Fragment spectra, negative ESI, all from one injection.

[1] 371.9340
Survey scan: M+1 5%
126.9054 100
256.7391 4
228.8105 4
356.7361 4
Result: Likely inorganic or metal-containing ion. (p = 0.65). It comes off at 1972 s. CE 37.

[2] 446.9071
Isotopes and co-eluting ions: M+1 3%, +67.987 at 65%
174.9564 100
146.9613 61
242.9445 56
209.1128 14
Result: Likely inorganic or metal-containing ion. (p = 0.80). It comes off at 1977 s. CE 37.

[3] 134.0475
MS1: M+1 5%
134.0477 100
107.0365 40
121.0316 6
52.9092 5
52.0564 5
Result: Tentatively Adenine, Nc1nc[nH]c2ncnc1-2 or a related isomer (C5H5N5, [M-H]-). (p = 0.53). It comes off at 1978 s. CE 37.
Annotated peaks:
134.0477: C5H4N5- (precursor)
107.0365: C4H3N4-
Structure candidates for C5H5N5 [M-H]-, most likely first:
Adenine, Nc1nc[nH]c2ncnc1-2, p=0.49
1H-Pyrazolo[3,4-d]pyrimidin-4-amine, Nc1ncnc2[nH]ncc12, p=0.03
other, p=0.48

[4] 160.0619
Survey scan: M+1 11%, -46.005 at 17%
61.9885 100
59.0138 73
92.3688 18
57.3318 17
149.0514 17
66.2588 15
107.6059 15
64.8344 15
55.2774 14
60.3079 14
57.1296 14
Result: The ion is C6H10NO4-. (p = 0.99). It comes off at 1987 s. CE 37.
Annotated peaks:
59.0138: C2H3O2-

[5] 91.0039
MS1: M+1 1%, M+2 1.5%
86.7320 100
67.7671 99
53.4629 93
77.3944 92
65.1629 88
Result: Ion formula probably C2H3O4-. Another ion of the same compound would help confirm this. Much of the strong signal is not assigned to this ion. It comes off at 1988 s. CE 37.

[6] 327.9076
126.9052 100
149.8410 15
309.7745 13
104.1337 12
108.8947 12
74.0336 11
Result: Likely inorganic or metal-containing ion. (p = 0.65). It comes off at 1989 s. CE 37.

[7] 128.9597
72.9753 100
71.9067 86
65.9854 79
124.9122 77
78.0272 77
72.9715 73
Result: Likely inorganic or metal-containing ion. (p = 0.65). It comes off at 1994 s. CE 37.

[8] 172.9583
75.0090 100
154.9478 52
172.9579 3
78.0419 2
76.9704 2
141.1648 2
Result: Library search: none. No confident formula. Precursor loses H2O to 154.9478. The spectrum may be mixed. It comes off at 2001 s. CE 37.

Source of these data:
Organism: Mus musculus
MS platform: Thermo Q Exactive Plus Orbitrap
This injection: genotype: GLS2 knockout; time: 60 min after glutamine; material: primary hepatocytes; treatment: 5 mM glutamine resupply after glutamine-free medium; chromatography: Other; HILICpak VT50 2D column (150 mm x 2.0 mm, 5 µm particle size, Shodex, Japan)
Project: GLS2KO vs WT mouse hepatocytes
Accession: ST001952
